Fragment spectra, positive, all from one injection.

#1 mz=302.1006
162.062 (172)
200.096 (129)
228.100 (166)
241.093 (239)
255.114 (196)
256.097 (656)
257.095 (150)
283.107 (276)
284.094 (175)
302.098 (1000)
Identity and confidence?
Neutral losses: C2H2O3 to 228.100. No confident formula. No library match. Observed at 3.3 min.

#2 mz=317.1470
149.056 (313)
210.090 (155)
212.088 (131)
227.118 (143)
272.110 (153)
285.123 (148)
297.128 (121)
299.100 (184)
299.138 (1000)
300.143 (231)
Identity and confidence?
Ion formula probably C15H22N2NaO4+. (p = 0.54). Observed at 3.7 min.
Peak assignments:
  299.138 C15H20N2NaO3+
  285.123 C14H18N2NaO3+
  227.118 C14H15N2O+
  212.088 C8H15NNaO4+

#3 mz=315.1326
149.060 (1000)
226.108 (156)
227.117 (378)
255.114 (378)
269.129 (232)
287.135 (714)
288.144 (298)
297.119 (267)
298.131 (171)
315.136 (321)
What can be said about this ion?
Ion formula probably C17H19N2O4+. (p = 0.54). Observed at 3.3 min.
Peak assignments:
  315.136 C17H19N2O4+ precursor
  269.129 C16H17N2O2+
  255.114 C15H15N2O2+
  227.117 C14H15N2O+
  226.108 C11H16NO4+
  149.060 C9H9O2+

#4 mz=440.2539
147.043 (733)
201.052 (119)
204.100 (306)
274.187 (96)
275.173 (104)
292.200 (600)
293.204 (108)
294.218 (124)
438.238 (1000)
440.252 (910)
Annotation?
Ion C25H34N3O4+, likely [M+H]+ of C25H33N3O4; structure open. (p = 0.94). Observed at 2.7 min.
Peak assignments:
  440.252 C25H34N3O4+ precursor
  294.218 C16H28N3O2+
  292.200 C16H26N3O2+

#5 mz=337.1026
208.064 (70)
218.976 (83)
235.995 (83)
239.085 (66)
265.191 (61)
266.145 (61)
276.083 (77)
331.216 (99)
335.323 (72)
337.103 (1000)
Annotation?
Ion formula probably C18H18NaO5+. This ion alone may not settle the call. Observed at 3.3 min.

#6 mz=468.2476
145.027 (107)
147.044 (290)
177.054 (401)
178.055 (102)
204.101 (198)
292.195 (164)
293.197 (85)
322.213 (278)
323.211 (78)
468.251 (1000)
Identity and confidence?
Tentatively COc1cc(C=CC(=O)NCCCCNCCCNC(=O)C=Cc2ccc(O)cc2)ccc1O or a related isomer (C26H33N3O5, [M+H]+). (p = 0.50). Observed at 2.8 min.
Peak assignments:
  468.251 C26H34N3O5+ precursor
  323.211 C21H27N2O+
  322.213 C17H28N3O3+
  204.101 C12H14NO2+
  177.054 C10H9O3+
  147.044 C9H7O2+
Candidates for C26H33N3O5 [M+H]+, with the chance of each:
  COc1cc(C=CC(=O)NCCCCNCCCNC(=O)C=Cc2ccc(O)cc2)ccc1O, p=0.16
  COc1cc(C=CC(=O)NCCCCN(CCCN)C(=O)C=Cc2ccc(O)cc2)ccc1O, p=0.03
  COc1cc(C=CC(=O)NCCCN(CCCCN)C(=O)C=Cc2ccc(O)cc2)ccc1O, p=0.03
  COc1cc(C=CC(=O)NCCCNCCCCNC(=O)C=Cc2ccc(O)cc2)ccc1O, p=0.03
  something else, p=0.75

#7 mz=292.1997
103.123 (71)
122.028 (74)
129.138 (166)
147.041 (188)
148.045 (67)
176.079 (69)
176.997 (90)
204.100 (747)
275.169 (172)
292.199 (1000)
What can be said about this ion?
Low-mass fragments fit 129.138 C7H17N2+, 103.123 C5H15N2+. No confident formula. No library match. Observed at 2.8 min.

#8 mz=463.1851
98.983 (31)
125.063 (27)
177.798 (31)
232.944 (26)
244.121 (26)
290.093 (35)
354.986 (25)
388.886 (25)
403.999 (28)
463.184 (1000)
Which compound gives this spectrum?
Ion formula probably C24H28N2NaO6+. A better scan would help confirm this. Observed at 3.4 min.

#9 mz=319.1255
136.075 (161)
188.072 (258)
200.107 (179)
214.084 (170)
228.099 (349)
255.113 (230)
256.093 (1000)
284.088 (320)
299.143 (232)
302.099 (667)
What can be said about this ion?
Neutral losses: NH3 to 302.099, H2O + NH3 to 284.088. No confident formula. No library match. Observed at 3.3 min.

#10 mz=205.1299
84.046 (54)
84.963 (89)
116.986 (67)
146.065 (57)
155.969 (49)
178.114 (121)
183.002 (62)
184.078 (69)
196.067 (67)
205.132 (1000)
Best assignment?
Ion formula probably C10H18N2NaO+. A better scan would help confirm this. Observed at 3.1 min.

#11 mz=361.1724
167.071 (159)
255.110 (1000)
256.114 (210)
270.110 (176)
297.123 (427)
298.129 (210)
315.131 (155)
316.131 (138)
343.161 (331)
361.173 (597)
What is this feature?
Neutral losses: H2O to 343.161, C2H6O to 315.131, C3H9NO2 to 270.110. Tentative formulas, best first: C17H26N2NaO5+ (84% of fragment height). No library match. Observed at 3.7 min.

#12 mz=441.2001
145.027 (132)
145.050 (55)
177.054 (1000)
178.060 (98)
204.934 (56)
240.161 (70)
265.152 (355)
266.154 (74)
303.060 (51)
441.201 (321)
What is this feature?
Likely Diferuloyl putrescine, COc1cc(C=CC(=O)NCCCCNC(=O)C=Cc2ccc(O)c(OC)c2)ccc1O or a close isomer (C24H28N2O6, [M+H]+). Class: Cinnamic acids and derivatives. (p = 0.76). Observed at 3.5 min.
Peak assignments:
  441.201 C24H29N2O6+ precursor
  303.060 C14H11N2O6+
  240.161 C13H22NO3+
  177.054 C10H9O3+
  145.050 C6H9O4+
Candidates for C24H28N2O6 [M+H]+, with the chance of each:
  Diferuloyl putrescine, COc1cc(C=CC(=O)NCCCCNC(=O)C=Cc2ccc(O)c(OC)c2)ccc1O, p=0.47
  COc1ccc(C=CC(=O)NCCCCNC(=O)C=Cc2ccc(OC)c(O)c2)cc1O, p=0.09
  something else, p=0.44

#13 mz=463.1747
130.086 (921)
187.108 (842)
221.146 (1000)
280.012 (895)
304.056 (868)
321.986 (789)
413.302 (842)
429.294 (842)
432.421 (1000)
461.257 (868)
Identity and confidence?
Ion formula probably C25H28NaO7+. This ion alone may not settle the call. Observed at 3.5 min.

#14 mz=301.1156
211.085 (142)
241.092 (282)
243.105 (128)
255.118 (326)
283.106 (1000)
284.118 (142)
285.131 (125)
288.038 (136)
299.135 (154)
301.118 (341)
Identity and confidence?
Neutral losses: H2O to 283.106. No confident formula. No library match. Observed at 3.6 min.

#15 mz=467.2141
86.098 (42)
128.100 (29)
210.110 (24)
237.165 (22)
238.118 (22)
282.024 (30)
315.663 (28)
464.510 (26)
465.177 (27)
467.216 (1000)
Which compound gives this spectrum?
Ion formula probably C24H32N2NaO6+. This ion alone may not settle the call. Observed at 3.1 min.

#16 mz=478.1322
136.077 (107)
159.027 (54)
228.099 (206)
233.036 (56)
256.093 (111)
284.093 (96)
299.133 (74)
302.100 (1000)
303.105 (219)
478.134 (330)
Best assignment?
Ion formula probably C22H24NO11+. A better scan would help confirm this. (p = 0.72). Observed at 2.9 min.
Peak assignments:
  478.134 C22H24NO11+ precursor
  284.093 C16H14NO4+

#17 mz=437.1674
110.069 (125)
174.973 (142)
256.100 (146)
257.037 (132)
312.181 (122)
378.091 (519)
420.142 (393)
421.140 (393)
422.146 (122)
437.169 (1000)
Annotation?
Ion formula probably C24H25N2O6+. A better scan would help confirm this. Observed at 3.2 min.

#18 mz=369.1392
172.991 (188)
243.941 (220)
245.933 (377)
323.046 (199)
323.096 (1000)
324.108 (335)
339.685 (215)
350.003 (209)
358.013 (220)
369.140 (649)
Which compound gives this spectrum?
Ion formula probably C18H22N2NaO5+. This ion alone may not settle the call. Much of the strong signal is not assigned to this ion. Observed at 3.5 min.

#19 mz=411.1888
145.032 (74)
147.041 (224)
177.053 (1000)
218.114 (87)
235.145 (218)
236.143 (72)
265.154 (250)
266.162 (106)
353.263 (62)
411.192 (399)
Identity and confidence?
The ion is C23H27N2O5+. A better scan would help confirm this. Observed at 3.4 min.

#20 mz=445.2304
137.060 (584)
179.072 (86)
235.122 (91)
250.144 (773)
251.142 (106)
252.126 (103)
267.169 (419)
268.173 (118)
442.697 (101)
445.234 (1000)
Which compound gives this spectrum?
Ion formula probably C24H33N2O6+. A better scan would help confirm this. (p = 0.85). Observed at 3.1 min.
Peak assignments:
  445.234 C24H33N2O6+ precursor
  267.169 C14H23N2O3+
  251.142 C18H19O+
  250.144 C14H20NO3+
  235.122 C16H15N2+
  137.060 C8H9O2+
Candidates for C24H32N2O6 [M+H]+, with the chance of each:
  JBIR-94, COc1cc(CCC(=O)NCCCCNC(=O)CCc2ccc(O)c(OC)c2)ccc1O, p=0.35
  something else, p=0.65

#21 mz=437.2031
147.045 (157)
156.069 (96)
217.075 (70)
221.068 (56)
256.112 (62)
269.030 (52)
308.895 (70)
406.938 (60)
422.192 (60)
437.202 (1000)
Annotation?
Ion formula probably C23H30N2NaO5+. A better scan would help confirm this. Observed at 3.0 min.

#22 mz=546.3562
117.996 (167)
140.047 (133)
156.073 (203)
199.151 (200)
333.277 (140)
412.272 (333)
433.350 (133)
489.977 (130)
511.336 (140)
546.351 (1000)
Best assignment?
Ion formula probably C30H48N3O6+. A better scan would help confirm this. Observed at 3.7 min.

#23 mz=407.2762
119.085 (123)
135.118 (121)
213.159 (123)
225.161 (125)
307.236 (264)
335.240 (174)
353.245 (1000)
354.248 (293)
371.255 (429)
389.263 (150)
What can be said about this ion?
The ion is C24H39O5+. A better scan would help confirm this. Observed at 3.6 min.

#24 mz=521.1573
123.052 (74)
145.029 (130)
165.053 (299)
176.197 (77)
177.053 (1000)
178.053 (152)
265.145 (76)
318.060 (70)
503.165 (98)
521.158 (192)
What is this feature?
Ion C24H29N2O9S+, likely [M+H]+ of C24H28N2O9S; structure open. A better scan would help confirm this. (p = 0.71). Observed at 3.1 min.
Peak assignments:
  521.158 C24H29N2O9S+ precursor
  318.060 C15H12NO7+
  265.145 C15H21O4+
  178.053 C6H12NO3S+
  177.053 C10H9O3+
  145.029 C9H5O2+

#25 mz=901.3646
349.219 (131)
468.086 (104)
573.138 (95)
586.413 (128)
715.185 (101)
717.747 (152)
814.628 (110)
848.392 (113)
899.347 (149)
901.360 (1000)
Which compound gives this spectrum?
Ion formula probably C48H54N4NaO12+. This ion alone may not settle the call. Observed at 3.8 min.

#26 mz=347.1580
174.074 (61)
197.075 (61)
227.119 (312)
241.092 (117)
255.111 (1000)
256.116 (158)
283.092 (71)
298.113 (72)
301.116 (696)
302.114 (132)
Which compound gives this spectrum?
Ion formula probably C18H23N2O5+. A better scan would help confirm this. (p = 0.58). Observed at 3.4 min.
Peak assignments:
  227.119 C14H15N2O+

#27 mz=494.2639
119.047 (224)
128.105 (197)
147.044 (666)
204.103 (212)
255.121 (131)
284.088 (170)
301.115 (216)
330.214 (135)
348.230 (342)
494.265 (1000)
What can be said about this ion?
Ion formula probably C28H36N3O5+. A better scan would help confirm this. (p = 0.77). Observed at 2.9 min.
Peak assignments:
  494.265 C28H36N3O5+ precursor
  204.103 C12H14NO2+
  147.044 C9H7O2+

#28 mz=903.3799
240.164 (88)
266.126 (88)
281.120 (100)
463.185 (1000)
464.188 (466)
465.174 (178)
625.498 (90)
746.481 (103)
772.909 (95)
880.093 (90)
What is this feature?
Ion formula probably C50H48N12NaO4+. (p = 0.59). Observed at 3.5 min.

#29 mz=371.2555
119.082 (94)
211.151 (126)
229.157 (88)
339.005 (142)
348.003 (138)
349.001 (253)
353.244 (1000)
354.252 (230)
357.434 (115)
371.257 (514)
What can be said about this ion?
The ion is C24H35O3+. A better scan would help confirm this. Observed at 3.6 min.

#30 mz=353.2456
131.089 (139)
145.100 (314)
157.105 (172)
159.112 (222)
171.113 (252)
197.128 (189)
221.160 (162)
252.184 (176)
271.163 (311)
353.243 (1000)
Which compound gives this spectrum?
Tentative formulas, best first: C19H33N2O4+ (44% of fragment height). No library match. Observed at 3.6 min.

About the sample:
Source: Homo sapiens
Instrument: impact
Run details: extract: ethanol-water (9:1); material: feces; method: C18 reverse phase, ESI positive, Maxis Impact HD; clinical group: healthy; time: day 2
Title: Malawi Legume Study
Keywords: Stool, metabolomics
Repository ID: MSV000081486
